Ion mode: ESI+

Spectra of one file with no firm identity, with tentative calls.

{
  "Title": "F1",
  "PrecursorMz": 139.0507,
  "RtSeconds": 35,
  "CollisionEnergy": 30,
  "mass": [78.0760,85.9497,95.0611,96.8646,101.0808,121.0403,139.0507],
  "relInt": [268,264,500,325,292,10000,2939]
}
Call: [M+H]+ of C6H6N2O2; best candidate, uncertain: Urocanic acid, O=C(O)C=Cc1cnc[nH]1. Estimated probability 0.61.
Structure candidates for C6H6N2O2 [M+H]+, most likely first: Urocanic acid, O=C(O)C=Cc1cnc[nH]1 (0.61); 4-aminonicotinic acid, Nc1ccncc1C(=O)O (0.09); 2-aminonicotinic acid, Nc1ncccc1C(=O)O (0.08); something else (0.22)
Annotated peaks: m/z 95.0611 C5H7N2+ (CO2 lost); m/z 121.0403 C6H5N2O+ (H2O lost); m/z 139.0507 C6H7N2O2+ precursor

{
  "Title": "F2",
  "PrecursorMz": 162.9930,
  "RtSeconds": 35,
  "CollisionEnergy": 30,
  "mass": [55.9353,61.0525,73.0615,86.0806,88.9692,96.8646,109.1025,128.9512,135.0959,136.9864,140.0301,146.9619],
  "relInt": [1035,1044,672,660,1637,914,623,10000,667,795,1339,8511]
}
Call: Likely inorganic or metal-containing ion. Estimated probability 0.80.

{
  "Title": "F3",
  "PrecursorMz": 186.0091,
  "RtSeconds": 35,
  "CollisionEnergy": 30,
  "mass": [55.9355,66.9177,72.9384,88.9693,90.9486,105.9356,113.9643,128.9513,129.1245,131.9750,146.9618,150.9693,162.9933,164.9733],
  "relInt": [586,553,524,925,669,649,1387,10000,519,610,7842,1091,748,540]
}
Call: Likely inorganic or metal-containing ion. Estimated probability 0.80.
